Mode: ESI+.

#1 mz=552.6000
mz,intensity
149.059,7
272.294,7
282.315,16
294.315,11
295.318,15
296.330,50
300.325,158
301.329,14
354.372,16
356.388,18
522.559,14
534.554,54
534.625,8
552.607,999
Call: Likely inorganic or metal-containing ion. This scan alone may not settle the call. Retention time: 64.7 min.

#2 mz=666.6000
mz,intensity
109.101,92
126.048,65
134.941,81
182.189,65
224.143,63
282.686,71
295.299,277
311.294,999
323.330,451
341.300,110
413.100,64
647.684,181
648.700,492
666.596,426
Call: C41H80NO5+; most likely C41H76O5 as [M+NH4]+. No structure assigned. Class: Glycerolipids. This scan alone may not settle the call. Retention time: 64.7 min.
Annotated peaks: 109.101: C8H13+; 182.189: C12H24N+; 224.143: C16H18N+; 295.299: C20H39O+; 311.294: C20H39O2+; 323.330: C22H43O+; 666.596: C41H80NO5+ precursor

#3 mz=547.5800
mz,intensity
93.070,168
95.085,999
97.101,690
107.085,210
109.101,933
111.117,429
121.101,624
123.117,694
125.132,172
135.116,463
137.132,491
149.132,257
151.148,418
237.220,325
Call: Candidate ion formulas, none certain: C38H75O+ (score 0.75, explains 97%). The first would be C38H74O as [M+H]+. If C38H75O+: peaks explained: 237.220 C16H29O+, 151.148 C11H19+, 149.132 C11H17+, 137.132 C10H17+, 135.116 C10H15+, 125.132 C9H17+, 123.117 C9H15+, 121.101 C9H13+, 111.117 C8H15+, 109.101 C8H13+, 107.085 C8H11+, 97.101 C7H13+, 95.085 C7H11+, 93.070 C7H9+. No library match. Retention time: 64.8 min.

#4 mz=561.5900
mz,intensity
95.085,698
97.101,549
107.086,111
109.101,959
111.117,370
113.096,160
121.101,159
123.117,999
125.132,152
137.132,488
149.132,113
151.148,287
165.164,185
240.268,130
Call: Fragments with one fitting formula: 165.164 C12H21+, 151.148 C11H19+, 149.132 C11H17+, 137.132 C10H17+, 125.132 C9H17+, 123.117 C9H15+, 121.101 C9H13+, 111.117 C8H15+, 109.101 C8H13+, 107.086 C8H11+, 97.101 C7H13+, 95.085 C7H11+. Formula: undetermined. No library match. Retention time: 64.8 min.

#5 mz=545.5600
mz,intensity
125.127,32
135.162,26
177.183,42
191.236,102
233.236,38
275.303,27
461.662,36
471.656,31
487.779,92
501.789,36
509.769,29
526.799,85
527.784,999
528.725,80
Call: Tentative composition C38H73O+. This ion alone may not settle the call. Retention time: 64.8 min.

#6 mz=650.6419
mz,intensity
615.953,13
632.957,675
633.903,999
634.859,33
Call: Tentative composition C42H84NO3+. Much of the strong signal is not assigned to this ion. Retention time: 64.8 min.

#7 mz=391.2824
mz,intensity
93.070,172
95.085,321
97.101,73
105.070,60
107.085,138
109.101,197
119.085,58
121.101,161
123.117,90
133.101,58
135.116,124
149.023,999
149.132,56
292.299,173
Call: Tentative composition C24H39O4+. Retention time: 64.9 min.
Annotated peaks: 93.070: C7H9+; 95.085: C7H11+; 97.101: C7H13+; 105.070: C8H9+; 107.085: C8H11+; 109.101: C8H13+; 119.085: C9H11+; 121.101: C9H13+; 123.117: C9H15+; 133.101: C10H13+; 135.116: C10H15+; 149.023: C8H5O3+; 149.132: C11H17+

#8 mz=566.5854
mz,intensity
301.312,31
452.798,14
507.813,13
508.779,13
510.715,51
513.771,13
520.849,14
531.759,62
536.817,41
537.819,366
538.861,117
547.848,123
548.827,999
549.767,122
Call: Ion formula C37H76NO2+; adduct and structure open. This scan alone may not settle the call. Much of the strong signal is not assigned to this ion. Retention time: 65.0 min.

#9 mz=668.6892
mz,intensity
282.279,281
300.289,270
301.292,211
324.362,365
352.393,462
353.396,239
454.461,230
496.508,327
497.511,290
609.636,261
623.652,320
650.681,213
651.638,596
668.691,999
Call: Precursor loses H2O to 650.681. Formula: undetermined. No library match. Retention time: 65.0 min.

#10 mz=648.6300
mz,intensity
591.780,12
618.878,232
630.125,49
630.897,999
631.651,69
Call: Ion formula C42H82NO3+; adduct and structure open. This scan alone may not settle the call. Much of the strong signal is not assigned to this ion. Retention time: 65.1 min.

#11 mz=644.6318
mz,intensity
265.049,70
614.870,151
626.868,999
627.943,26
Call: Ion formula C43H82NO2+; adduct and structure open. This scan alone may not settle the call. Much of the strong signal is not assigned to this ion. Retention time: 65.1 min.

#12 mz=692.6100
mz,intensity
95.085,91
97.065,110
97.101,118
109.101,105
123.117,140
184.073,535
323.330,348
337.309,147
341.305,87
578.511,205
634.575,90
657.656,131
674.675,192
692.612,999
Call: Fragments with one fitting formula: 123.117 C9H15+, 109.101 C8H13+, 97.101 C7H13+, 95.085 C7H11+. Formula: undetermined. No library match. Retention time: 65.1 min.

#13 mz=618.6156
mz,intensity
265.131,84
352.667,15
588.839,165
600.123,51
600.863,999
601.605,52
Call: Ion formula C41H80NO2+; adduct and structure open. This scan alone may not settle the call. Much of the strong signal is not assigned to this ion. Retention time: 65.2 min.

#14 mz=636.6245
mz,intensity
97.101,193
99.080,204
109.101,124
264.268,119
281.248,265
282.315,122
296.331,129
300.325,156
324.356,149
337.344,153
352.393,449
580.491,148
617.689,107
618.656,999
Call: Tentative composition C41H82NO3+. This scan alone may not settle the call. Retention time: 65.2 min.
Annotated peaks: 97.101: C7H13+; 99.080: C6H11O+; 109.101: C8H13+; 264.268: C18H34N+; 281.248: C18H33O2+; 282.315: C19H40N+; 296.331: C20H42N+; 300.325: C19H42NO+; 337.344: C23H45O+; 352.393: C24H50N+

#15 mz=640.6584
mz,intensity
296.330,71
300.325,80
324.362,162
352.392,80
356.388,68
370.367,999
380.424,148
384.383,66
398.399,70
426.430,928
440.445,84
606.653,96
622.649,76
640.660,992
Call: Tentative composition C41H86NO3+. Retention time: 65.2 min.
Annotated peaks: 296.330: C20H42N+; 300.325: C19H42NO+; 324.362: C22H46N+; 352.392: C24H50N+; 356.388: C23H50NO+; 370.367: C23H48NO2+; 380.424: C26H54N+; 384.383: C24H50NO2+; 398.399: C25H52NO2+; 426.430: C27H56NO2+; 440.445: C28H58NO2+; 622.649: C41H84NO2+ (H2O lost); 640.660: C41H86NO3+ precursor

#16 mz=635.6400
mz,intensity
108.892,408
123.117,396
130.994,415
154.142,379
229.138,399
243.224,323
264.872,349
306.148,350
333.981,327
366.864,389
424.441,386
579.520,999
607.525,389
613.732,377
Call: Tentative composition C41H83N2O2+. This ion alone may not settle the call. Retention time: 65.3 min.

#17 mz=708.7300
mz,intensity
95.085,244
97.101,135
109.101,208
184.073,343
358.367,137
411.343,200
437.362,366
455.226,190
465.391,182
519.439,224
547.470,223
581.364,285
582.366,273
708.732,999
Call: Fragments with one fitting formula: 109.101 C8H13+, 97.101 C7H13+, 95.085 C7H11+. Formula: undetermined. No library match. Retention time: 65.4 min.

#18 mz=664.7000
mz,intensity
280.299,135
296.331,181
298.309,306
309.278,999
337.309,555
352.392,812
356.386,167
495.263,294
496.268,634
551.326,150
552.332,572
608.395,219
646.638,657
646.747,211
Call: Likely inorganic or metal-containing ion. This scan alone may not settle the call. Retention time: 65.4 min.

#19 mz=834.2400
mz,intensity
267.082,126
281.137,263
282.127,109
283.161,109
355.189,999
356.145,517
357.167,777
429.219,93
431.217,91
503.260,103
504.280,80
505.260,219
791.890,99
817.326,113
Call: Likely siloxane background ion. This scan alone may not settle the call. Retention time: 65.4 min.

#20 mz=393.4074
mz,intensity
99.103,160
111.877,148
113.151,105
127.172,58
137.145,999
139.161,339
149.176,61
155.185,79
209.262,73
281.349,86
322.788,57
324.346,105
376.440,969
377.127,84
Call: Ion formula C27H53O+; adduct and structure open. This scan alone may not settle the call. Much of the strong signal is not assigned to this ion. Retention time: 65.4 min.

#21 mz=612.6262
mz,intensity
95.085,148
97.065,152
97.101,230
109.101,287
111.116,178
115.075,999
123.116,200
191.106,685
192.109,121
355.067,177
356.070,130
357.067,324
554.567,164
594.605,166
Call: Fragments with one fitting formula: 123.116 C9H15+, 111.116 C8H15+, 109.101 C8H13+, 97.101 C7H13+, 95.085 C7H11+. Formula: undetermined. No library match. Retention time: 65.4 min.

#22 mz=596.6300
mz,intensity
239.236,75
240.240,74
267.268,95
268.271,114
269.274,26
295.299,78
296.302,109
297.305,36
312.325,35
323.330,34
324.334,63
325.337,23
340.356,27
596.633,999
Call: Likely inorganic or metal-containing ion. This scan alone may not settle the call. Retention time: 65.5 min.

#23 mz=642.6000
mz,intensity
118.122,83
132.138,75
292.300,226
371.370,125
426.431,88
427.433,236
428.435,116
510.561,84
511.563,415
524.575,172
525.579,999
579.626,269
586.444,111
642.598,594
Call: Tentative composition C39H80NO5+. Retention time: 65.6 min.

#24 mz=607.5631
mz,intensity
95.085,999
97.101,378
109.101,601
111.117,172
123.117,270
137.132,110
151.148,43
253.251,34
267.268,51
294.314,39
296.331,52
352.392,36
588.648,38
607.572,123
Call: Ion formula C39H75O4+; adduct and structure open. Class: Glycerolipids. Retention time: 65.6 min.
Annotated peaks: 95.085: C7H11+; 97.101: C7H13+; 109.101: C8H13+; 111.117: C8H15+; 123.117: C9H15+; 137.132: C10H17+; 151.148: C11H19+; 267.268: C18H35O+

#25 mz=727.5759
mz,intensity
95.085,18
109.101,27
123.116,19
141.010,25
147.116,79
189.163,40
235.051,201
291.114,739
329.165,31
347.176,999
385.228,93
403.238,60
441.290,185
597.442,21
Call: Fragments with one fitting formula: 147.116 C11H15+. Candidate ion formulas, none certain: C46H80O4P+ (score 0.13, explains 100%). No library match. Retention time: 65.7 min.

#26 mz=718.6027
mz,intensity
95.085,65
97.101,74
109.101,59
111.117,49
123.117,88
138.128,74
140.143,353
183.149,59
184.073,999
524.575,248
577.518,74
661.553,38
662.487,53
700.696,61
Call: Fragments with one fitting formula: 140.143 C9H18N+, 138.128 C9H16N+, 123.117 C9H15+, 109.101 C8H13+, 97.101 C7H13+, 95.085 C7H11+. Formula: undetermined. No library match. Retention time: 65.7 min.

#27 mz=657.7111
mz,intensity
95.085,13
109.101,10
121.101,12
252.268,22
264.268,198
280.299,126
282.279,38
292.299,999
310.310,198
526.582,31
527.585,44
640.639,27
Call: Likely inorganic or metal-containing ion. This scan alone may not settle the call. Retention time: 65.8 min.

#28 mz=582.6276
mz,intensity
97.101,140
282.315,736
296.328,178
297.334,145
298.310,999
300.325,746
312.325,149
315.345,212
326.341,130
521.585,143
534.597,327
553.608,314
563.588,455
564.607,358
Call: Fragments with one fitting formula: 97.101 C7H13+. Formula: undetermined. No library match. Retention time: 65.9 min.

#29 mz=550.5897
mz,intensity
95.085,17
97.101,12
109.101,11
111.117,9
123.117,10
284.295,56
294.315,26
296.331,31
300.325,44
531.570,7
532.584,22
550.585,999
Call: Candidate ion formulas, none certain: C37H76NO+ (score 0.89, explains 100%). The first would be C37H75NO as [M+H]+. If C37H76NO+: fragments: 532.584 C37H74N+, 300.325 C19H42NO+, 296.331 C20H42N+, 294.315 C20H40N+, 284.295 C18H38NO+, 123.117 C9H15+, 111.117 C8H15+, 109.101 C8H13+, 97.101 C7H13+, 95.085 C7H11+. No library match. Retention time: 65.9 min.

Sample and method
Sample origin: Homo sapiens
Acquired on: LTQ Orbitrap Velos
Sample: method: lipidomics LC-MS/MS positive mode, HSS T3 column, LTQ Orbitrap Velos; treatment: icMERS-CoV infection; material: primary human airway epithelial cells; time: 24 h
Study: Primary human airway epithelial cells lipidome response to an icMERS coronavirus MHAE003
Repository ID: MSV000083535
